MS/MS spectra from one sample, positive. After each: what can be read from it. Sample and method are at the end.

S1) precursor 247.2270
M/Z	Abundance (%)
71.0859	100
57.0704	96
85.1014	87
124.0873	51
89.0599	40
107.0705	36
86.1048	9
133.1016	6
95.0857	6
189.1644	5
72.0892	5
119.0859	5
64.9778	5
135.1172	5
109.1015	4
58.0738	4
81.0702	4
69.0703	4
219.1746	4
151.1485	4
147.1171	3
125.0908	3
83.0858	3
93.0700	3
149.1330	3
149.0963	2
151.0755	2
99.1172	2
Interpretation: [M+H]+ of C14H30O3; a weak lead is 2-(2-decoxyethoxy)ethanol, CCCCCCCCCCOCCOCCO or something close to it. Likely class: Organooxygen compounds. (p = 0.54). RT 5.2 min.
Peaks:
- 135.1172 C10H15+
- 109.1015 C8H13+
- 107.0705 C4H11O3+
- 95.0857 C7H11+
- 85.1014 C6H13+
- 81.0702 C6H9+
- 71.0859 C5H11+
- 57.0704 C4H9+
Candidates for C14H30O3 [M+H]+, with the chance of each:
- 2-(2-decoxyethoxy)ethanol, CCCCCCCCCCOCCOCCO: 54%
- 2-[2-(8-methylnonoxy)ethoxy]ethanol, CC(C)CCCCCCCOCCOCCO: 7%
- 2-[2-(7-methylnonoxy)ethoxy]ethanol, CCC(C)CCCCCCOCCOCCO: 6%
- other: 33%

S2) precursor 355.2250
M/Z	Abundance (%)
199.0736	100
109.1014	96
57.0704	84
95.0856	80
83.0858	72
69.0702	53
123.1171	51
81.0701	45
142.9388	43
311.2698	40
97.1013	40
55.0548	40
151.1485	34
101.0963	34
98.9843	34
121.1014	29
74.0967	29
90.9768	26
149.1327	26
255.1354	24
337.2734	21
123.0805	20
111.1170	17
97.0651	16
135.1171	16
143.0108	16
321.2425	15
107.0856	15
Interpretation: Ion formula probably C16H36O6P+. (p = 0.67). RT 5.5 min.
Peaks:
- 255.1354 C10H24O5P+
- 199.0736 C6H16O5P+
- 151.1485 C11H19+
- 149.1327 C11H17+
- 143.0108 C2H8O5P+
- 135.1171 C10H15+
- 123.0805 C8H11O+
- 111.1170 C8H15+
- 109.1014 C8H13+
- 107.0856 C8H11+
- 101.0963 C6H13O+
- 98.9843 H4O4P+
- 97.1013 C7H13+
- 97.0651 C6H9O+
- 95.0856 C7H11+
- 83.0858 C6H11+
- 81.0701 C6H9+
- 69.0702 C5H9+
- 57.0704 C4H9+
- 55.0548 C4H7+
Candidates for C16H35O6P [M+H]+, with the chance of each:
- CCCCOCCOP(=O)(OCCCC)OCCOCCCC (in silico): 21%
- other: 79%

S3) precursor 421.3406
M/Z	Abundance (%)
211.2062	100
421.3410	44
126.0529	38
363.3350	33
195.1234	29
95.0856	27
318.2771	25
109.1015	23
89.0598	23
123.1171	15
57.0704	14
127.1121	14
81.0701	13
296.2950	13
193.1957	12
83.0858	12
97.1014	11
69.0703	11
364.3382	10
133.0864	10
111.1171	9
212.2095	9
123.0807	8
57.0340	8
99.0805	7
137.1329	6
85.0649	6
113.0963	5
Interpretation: Likely formula C23H46N2O3 ([M+Na]+, ion C23H46N2NaO3+). A better scan would help confirm this. (p = 0.74). RT 5.3 min.
Peaks:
- 421.3410 C23H46N2NaO3+ (precursor)
- 363.3350 C21H44N2NaO+ (loss of C2H2O2)
- 318.2771 C19H37NNaO+
- 296.2950 C19H38NO+
- 211.2062 C14H27O+
- 193.1957 C14H25+
- 137.1329 C10H17+
- 127.1121 C8H15O+
- 126.0529 C4H9NNaO2+
- 123.0807 C8H11O+
- 113.0963 C7H13O+
- 111.1171 C8H15+
- 109.1015 C8H13+
- 99.0805 C6H11O+
- 97.1014 C7H13+
- 95.0856 C7H11+
- 85.0649 C5H9O+
- 83.0858 C6H11+
- 81.0701 C6H9+
- 69.0703 C5H9+
- 57.0704 C4H9+
- 57.0340 C3H5O+
Candidates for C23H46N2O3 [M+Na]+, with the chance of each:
- pendecamaine, CCCCCCCCCCCCCCCC(=O)NCCC[N+](C)(C)CC(=O)[O-]: 38%
- CCCCCCCCC(CCCCCC)C([O-])=NCCC[N+](C)(C)CC(=O)O: 5%
- other: 57%

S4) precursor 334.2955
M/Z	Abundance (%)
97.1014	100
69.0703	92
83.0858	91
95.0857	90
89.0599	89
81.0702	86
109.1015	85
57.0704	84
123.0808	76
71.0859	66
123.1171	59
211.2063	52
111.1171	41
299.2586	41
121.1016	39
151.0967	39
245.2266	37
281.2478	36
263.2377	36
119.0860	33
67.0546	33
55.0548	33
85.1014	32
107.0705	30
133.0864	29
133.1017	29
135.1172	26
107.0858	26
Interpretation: [M+NH4]+ of C18H36O4; probably 9,10-Dihydroxystearic acid, CCCCCCCCC(O)C(O)CCCCCCCC(=O)O or a near isomer. Likely class: Fatty Acyls. (p = 0.87). RT 5.1 min.
Peaks:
- 299.2586 C18H35O3+ (loss of H2O + NH3)
- 281.2478 C18H33O2+ (loss of 2 H2O + NH3)
- 263.2377 C18H31O+ (loss of H9NO3)
- 245.2266 C18H29+ (loss of H11NO4)
- 151.0967 C6H15O4+
- 135.1172 C10H15+
- 133.1017 C10H13+
- 123.0808 C8H11O+
- 119.0860 C9H11+
- 111.1171 C8H15+
- 109.1015 C8H13+
- 107.0858 C8H11+
- 107.0705 C4H11O3+
- 97.1014 C7H13+
- 95.0857 C7H11+
- 85.1014 C6H13+
- 83.0858 C6H11+
- 81.0702 C6H9+
- 71.0859 C5H11+
- 69.0703 C5H9+
- 67.0546 C5H7+
- 57.0704 C4H9+
- 55.0548 C4H7+
Candidates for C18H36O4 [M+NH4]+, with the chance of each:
- 9,10-Dihydroxystearic acid, CCCCCCCCC(O)C(O)CCCCCCCC(=O)O: 47%
- 9,18-dihydroxyoctadecanoic acid, O=C(O)CCCCCCCC(O)CCCCCCCCCO: 5%
- 10,11-dihydroxy stearic acid, CCCCCCCC(O)C(O)CCCCCCCCC(=O)O: 4%
- 10,18-dihydroxyoctadecanoic acid, O=C(O)CCCCCCCCC(O)CCCCCCCCO: 4%
- 8,10-dihydroxyoctadecanoic acid, CCCCCCCCC(O)CC(O)CCCCCCC(=O)O: 3%
- other: 37%

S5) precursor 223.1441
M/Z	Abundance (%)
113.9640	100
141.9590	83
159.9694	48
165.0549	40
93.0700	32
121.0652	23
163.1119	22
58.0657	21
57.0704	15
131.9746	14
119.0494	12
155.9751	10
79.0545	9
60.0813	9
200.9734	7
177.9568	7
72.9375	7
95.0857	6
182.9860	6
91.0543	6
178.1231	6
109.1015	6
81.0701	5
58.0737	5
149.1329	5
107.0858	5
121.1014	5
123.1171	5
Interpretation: Small ions: 163.1119 C11H15O+, 149.1329 C11H17+, 121.0652 C8H9O+, 109.1015 C8H13+, 95.0857 C7H11+, 93.0700 C7H9+, 91.0543 C7H7+, 81.0701 C6H9+, 79.0545 C6H7+, 60.0813 C3H10N+, 58.0657 C3H8N+, 57.0704 C4H9+. Formula: undetermined. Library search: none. RT 5.2 min.

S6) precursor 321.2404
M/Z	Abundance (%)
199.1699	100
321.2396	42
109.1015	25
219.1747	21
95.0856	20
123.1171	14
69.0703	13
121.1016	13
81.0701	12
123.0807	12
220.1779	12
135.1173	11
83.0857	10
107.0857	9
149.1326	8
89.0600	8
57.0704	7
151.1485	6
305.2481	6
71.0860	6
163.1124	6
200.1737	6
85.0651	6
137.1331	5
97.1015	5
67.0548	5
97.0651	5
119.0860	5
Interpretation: Likely formula C18H34O3 ([M+Na]+, ion C18H34NaO3+). (p = 0.75). RT 5.2 min.
Peaks:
- 321.2396 C18H34NaO3+ (precursor)
- 219.1747 C15H23O+
- 199.1699 C12H23O2+
- 163.1124 C11H15O+
- 151.1485 C11H19+
- 149.1326 C11H17+
- 137.1331 C10H17+
- 135.1173 C10H15+
- 123.0807 C8H11O+
- 119.0860 C9H11+
- 109.1015 C8H13+
- 107.0857 C8H11+
- 97.1015 C7H13+
- 97.0651 C6H9O+
- 95.0856 C7H11+
- 85.0651 C5H9O+
- 83.0857 C6H11+
- 81.0701 C6H9+
- 71.0860 C5H11+
- 69.0703 C5H9+
- 67.0548 C5H7+
- 57.0704 C4H9+

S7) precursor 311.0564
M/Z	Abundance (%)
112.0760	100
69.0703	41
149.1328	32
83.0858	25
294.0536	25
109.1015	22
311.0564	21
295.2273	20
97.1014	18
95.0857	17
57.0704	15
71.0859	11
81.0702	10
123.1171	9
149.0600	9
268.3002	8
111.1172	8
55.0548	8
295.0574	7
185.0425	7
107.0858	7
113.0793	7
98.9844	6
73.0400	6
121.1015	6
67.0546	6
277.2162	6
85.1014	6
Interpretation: Ion formula probably C12H16NaO6S+. (p = 0.67). RT 5.2 min.
Peaks:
- 311.0564 C12H16NaO6S+ (precursor)
- 294.0536 C12H15NaO5S+•
- 185.0425 C6H10NaO5+
- 149.0600 C9H9O2+
- 111.1172 C8H15+
- 109.1015 C8H13+
- 107.0858 C8H11+
- 97.1014 C7H13+
- 95.0857 C7H11+
- 85.1014 C6H13+
- 83.0858 C6H11+
- 81.0702 C6H9+
- 71.0859 C5H11+
- 69.0703 C5H9+
- 67.0546 C5H7+
- 57.0704 C4H9+
- 55.0548 C4H7+
Candidates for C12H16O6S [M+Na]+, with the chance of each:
- protiofate, CCCOC(=O)c1sc(C(=O)OCCC)c(O)c1O: 46%
- other: 54%

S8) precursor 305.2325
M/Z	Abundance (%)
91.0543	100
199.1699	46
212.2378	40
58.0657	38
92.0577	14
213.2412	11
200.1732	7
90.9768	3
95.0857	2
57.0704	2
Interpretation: [M+H]+ of C16H32O5; a weak lead is 2-[2-(2-hydroxyethoxy)ethoxy]ethyl decanoate, CCCCCCCCCC(=O)OCCOCCOCCO or something close to it. (p = 0.51). RT 5.1 min.
Peaks:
- 199.1699 C12H23O2+
- 91.0543 C7H7+
Candidates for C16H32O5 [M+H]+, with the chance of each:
- 2-[2-(2-hydroxyethoxy)ethoxy]ethyl decanoate, CCCCCCCCCC(=O)OCCOCCOCCO: 40%
- other: 60%

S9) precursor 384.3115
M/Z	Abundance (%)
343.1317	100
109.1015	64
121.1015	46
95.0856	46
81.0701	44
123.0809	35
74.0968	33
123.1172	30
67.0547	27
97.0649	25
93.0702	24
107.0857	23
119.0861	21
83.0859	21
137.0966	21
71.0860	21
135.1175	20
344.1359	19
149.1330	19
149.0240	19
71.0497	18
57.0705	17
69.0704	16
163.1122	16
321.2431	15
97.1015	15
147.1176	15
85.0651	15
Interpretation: Small ions: 163.1122 C11H15O+, 149.1330 C11H17+, 147.1176 C11H15+, 137.0966 C9H13O+, 135.1175 C10H15+, 123.0809 C8H11O+, 119.0861 C9H11+, 109.1015 C8H13+, 107.0857 C8H11+, 97.1015 C7H13+, 97.0649 C6H9O+, 95.0856 C7H11+, 93.0702 C7H9+, 85.0651 C5H9O+, 83.0859 C6H11+, 81.0701 C6H9+, 74.0968 C4H12N+, 71.0860 C5H11+, 71.0497 C4H7O+, 69.0704 C5H9+, 67.0547 C5H7+, 57.0705 C4H9+. Formula: undetermined. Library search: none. RT 5.1 min.

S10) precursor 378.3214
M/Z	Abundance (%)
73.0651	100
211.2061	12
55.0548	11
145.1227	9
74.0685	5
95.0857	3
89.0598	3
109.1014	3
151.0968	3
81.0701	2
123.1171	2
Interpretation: Likely formula C20H40O5 ([M+NH4]+, ion C20H44NO5+). Likely class: Organooxygen compounds. (p = 0.88). RT 5.2 min.
Peaks:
- 145.1227 C8H17O2+
- 73.0651 C4H9O+
- 55.0548 C4H7+

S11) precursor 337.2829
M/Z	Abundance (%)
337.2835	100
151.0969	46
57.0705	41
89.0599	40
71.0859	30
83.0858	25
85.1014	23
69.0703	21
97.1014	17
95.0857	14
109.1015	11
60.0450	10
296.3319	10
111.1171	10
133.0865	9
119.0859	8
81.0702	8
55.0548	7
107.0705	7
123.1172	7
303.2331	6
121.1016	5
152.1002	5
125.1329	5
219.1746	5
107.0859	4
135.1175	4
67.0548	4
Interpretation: Small ions: 135.1175 C10H15+, 133.0865 C6H13O3+, 125.1329 C9H17+, 119.0859 C9H11+, 111.1171 C8H15+, 109.1015 C8H13+, 107.0859 C8H11+, 107.0705 C4H11O3+, 97.1014 C7H13+, 95.0857 C7H11+, 89.0599 C4H9O2+, 85.1014 C6H13+, 83.0858 C6H11+, 81.0702 C6H9+, 71.0859 C5H11+, 69.0703 C5H9+, 67.0548 C5H7+, 60.0450 C2H6NO+, 57.0705 C4H9+, 55.0548 C4H7+. Often a marker: 133.0865 (polyethylene glycol unit), 89.0599 (polyethylene glycol unit); isomers are possible. Formula: undetermined. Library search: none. RT 5.7 min.

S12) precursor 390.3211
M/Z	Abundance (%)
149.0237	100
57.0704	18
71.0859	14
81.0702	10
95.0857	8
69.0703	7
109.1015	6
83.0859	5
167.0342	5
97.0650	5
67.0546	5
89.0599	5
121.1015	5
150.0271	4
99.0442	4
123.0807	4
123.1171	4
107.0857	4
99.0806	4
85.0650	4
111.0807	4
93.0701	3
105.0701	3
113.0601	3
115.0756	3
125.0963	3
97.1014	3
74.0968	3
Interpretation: Likely formula C21H40O5 ([M+NH4]+, ion C21H44NO5+). RT 5.2 min.

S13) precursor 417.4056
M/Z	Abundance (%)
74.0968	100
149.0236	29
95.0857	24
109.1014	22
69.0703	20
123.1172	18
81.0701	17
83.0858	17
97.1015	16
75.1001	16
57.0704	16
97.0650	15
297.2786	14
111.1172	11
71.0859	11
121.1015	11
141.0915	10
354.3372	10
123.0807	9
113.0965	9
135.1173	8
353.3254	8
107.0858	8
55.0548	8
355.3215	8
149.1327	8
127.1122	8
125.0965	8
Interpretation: Small ions: 149.1327 C11H17+, 141.0915 C8H13O2+, 135.1173 C10H15+, 127.1122 C8H15O+, 125.0965 C8H13O+, 123.0807 C8H11O+, 113.0965 C7H13O+, 111.1172 C8H15+, 109.1014 C8H13+, 107.0858 C8H11+, 97.1015 C7H13+, 97.0650 C6H9O+, 95.0857 C7H11+, 83.0858 C6H11+, 81.0701 C6H9+, 74.0968 C4H12N+, 71.0859 C5H11+, 69.0703 C5H9+, 57.0704 C4H9+, 55.0548 C4H7+. Candidate ion formulas, none certain: C24H53N2O3+ (score 0.34, explains 91%). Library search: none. RT 5.6 min.

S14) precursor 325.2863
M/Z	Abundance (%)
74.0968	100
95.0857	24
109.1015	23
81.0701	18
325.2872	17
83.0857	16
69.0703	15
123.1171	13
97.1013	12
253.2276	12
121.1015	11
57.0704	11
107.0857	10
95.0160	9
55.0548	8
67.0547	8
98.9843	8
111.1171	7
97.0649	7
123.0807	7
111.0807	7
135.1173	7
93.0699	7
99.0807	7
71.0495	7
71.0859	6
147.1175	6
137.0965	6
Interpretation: Candidate ion formulas, none certain: C19H37N2O2+ (score 0.71, explains 92%). Assuming C19H37N2O2+: fragment formulas: 253.2276 C15H29N2O+, 147.1175 C11H15+, 137.0965 C9H13O+, 135.1173 C10H15+, 123.0807 C8H11O+, 111.1171 C8H15+, 111.0807 C7H11O+, 109.1015 C8H13+, 107.0857 C8H11+, 99.0807 C6H11O+, 97.1013 C7H13+, 97.0649 C6H9O+, 95.0857 C7H11+, 93.0699 C7H9+, 83.0857 C6H11+, 81.0701 C6H9+, 74.0968 C4H12N+, 71.0859 C5H11+, 71.0495 C4H7O+, 69.0703 C5H9+, 67.0547 C5H7+, 57.0704 C4H9+, 55.0548 C4H7+. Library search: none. RT 5.0 min.

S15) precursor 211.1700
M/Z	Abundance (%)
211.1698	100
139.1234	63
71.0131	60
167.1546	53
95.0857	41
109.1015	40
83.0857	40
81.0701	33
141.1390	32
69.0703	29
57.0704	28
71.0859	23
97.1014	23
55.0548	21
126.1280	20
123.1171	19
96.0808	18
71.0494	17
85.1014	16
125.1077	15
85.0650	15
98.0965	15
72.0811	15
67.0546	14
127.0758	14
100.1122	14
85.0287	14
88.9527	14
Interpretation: Small ions: 167.1546 C10H19N2+, 141.1390 C8H17N2+, 139.1234 C8H15N2+, 127.0758 C7H11O2+, 109.1015 C8H13+, 97.1014 C7H13+, 95.0857 C7H11+, 85.1014 C6H13+, 85.0650 C5H9O+, 85.0287 C4H5O2+, 83.0857 C6H11+, 81.0701 C6H9+, 71.0859 C5H11+, 71.0494 C4H7O+, 71.0131 C3H3O2+, 69.0703 C5H9+, 67.0546 C5H7+, 57.0704 C4H9+, 55.0548 C4H7+. Formula: undetermined. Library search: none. RT 5.2 min.

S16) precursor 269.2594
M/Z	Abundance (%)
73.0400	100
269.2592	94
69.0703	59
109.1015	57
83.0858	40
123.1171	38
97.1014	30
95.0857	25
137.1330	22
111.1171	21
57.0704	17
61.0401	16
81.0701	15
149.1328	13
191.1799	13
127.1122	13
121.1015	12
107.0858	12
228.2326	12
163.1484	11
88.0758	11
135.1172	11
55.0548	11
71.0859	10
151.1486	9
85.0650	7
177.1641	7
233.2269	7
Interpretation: Ion formula probably C16H33N2O+. (p = 0.80). RT 5.7 min.
Peaks:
- 269.2592 C16H33N2O+ (precursor)
- 228.2326 C14H30NO+ (loss of C2H3N)
- 191.1799 C14H23+ (loss of C2H10N2O)
- 177.1641 C13H21+ (loss of C3H12N2O)
- 151.1486 C11H19+
- 137.1330 C10H17+
- 135.1172 C10H15+
- 127.1122 C8H15O+
- 111.1171 C8H15+
- 109.1015 C8H13+
- 107.0858 C8H11+
- 97.1014 C7H13+
- 95.0857 C7H11+
- 88.0758 C4H10NO+
- 85.0650 C5H9O+
- 83.0858 C6H11+
- 81.0701 C6H9+
- 73.0400 C2H5N2O+
- 71.0859 C5H11+
- 69.0703 C5H9+
- 57.0704 C4H9+
- 55.0548 C4H7+

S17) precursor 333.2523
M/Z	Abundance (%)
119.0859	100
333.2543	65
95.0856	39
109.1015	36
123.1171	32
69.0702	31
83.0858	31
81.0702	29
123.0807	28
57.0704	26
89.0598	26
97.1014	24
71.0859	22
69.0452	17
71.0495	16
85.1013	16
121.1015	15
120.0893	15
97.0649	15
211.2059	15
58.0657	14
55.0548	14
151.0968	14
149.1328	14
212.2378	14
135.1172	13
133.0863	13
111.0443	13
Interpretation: Small ions: 149.1328 C11H17+, 135.1172 C10H15+, 133.0863 C6H13O3+, 123.0807 C8H11O+, 119.0859 C9H11+, 111.0443 C6H7O2+, 109.1015 C8H13+, 97.1014 C7H13+, 97.0649 C6H9O+, 95.0856 C7H11+, 89.0598 C4H9O2+, 85.1013 C6H13+, 83.0858 C6H11+, 81.0702 C6H9+, 71.0859 C5H11+, 71.0495 C4H7O+, 69.0702 C5H9+, 69.0452 C3H5N2+, 58.0657 C3H8N+, 57.0704 C4H9+, 55.0548 C4H7+. Often a marker: 89.0598 (polyethylene glycol unit); isomers are possible. Formula: undetermined. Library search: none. RT 5.5 min.

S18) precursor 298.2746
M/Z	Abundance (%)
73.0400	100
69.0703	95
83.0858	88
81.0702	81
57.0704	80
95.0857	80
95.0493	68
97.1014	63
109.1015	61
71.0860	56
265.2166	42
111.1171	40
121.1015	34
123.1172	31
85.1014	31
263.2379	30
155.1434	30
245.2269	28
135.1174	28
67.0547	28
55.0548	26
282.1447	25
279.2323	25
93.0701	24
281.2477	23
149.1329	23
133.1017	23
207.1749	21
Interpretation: The ion is C18H36NO2+. (p = 1.00). RT 5.7 min.
Peaks:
- 281.2477 C18H33O2+ (loss of NH3)
- 263.2379 C18H31O+ (loss of H2O + NH3)
- 245.2269 C18H29+ (loss of 2 H2O + NH3)
- 155.1434 C10H19O+
- 149.1329 C11H17+
- 135.1174 C10H15+
- 133.1017 C10H13+
- 111.1171 C8H15+
- 109.1015 C8H13+
- 97.1014 C7H13+
- 95.0857 C7H11+
- 95.0493 C6H7O+
- 93.0701 C7H9+
- 85.1014 C6H13+
- 83.0858 C6H11+
- 81.0702 C6H9+
- 71.0860 C5H11+
- 69.0703 C5H9+
- 67.0547 C5H7+
- 57.0704 C4H9+
- 55.0548 C4H7+

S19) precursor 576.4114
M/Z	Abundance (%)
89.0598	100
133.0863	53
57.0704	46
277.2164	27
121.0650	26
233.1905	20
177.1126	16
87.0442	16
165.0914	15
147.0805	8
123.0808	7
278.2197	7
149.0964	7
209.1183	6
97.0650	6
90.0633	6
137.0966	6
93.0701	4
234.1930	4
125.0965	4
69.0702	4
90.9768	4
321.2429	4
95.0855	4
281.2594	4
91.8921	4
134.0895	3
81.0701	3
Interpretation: Likely Anapoe-X-114, CC(C)(C)CC(C)(C)c1ccc(OCCOCCOCCOCCOCCOCCOCCOCCO)cc1 (C30H54O9, [M+NH4]+). Likely class: Benzene and substituted derivatives. (p = 0.71). RT 5.5 min.
Peaks:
- 277.2164 C18H29O2+ (piece *CCOCCOc1ccc(C(C)(C)CC(C)(C)C)cc1)
- 233.1905 C16H25O+ (piece *CCOc1ccc(C(C)(C)CC(C)(C)C)cc1)
- 209.1183 C12H17O3+
- 177.1126 C8H17O4+ (piece *CCOCCOCCOCCO)
- 165.0914 C10H13O2+
- 149.0964 C10H13O+
- 147.0805 C10H11O+
- 137.0966 C9H13O+
- 133.0863 C6H13O3+ (piece *CCOCCOCCO)
- 125.0965 C8H13O+
- 123.0808 C8H11O+
- 121.0650 C8H9O+
- 97.0650 C6H9O+
- 95.0855 C7H11+
- 93.0701 C7H9+
- 89.0598 C4H9O2+ (piece *CCOCCO)
- 87.0442 C4H7O2+
- 69.0702 C5H9+
- 57.0704 C4H9+ (piece *C(C)(C)C)
Candidates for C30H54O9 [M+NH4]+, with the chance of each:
- Anapoe-X-114, CC(C)(C)CC(C)(C)c1ccc(OCCOCCOCCOCCOCCOCCOCCOCCO)cc1: 71%
- other: 29%

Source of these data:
Acquired on: Q Exactive
Run type: blank
Project: U19 T1000 Serum Untargeted Metabolomics
Tags: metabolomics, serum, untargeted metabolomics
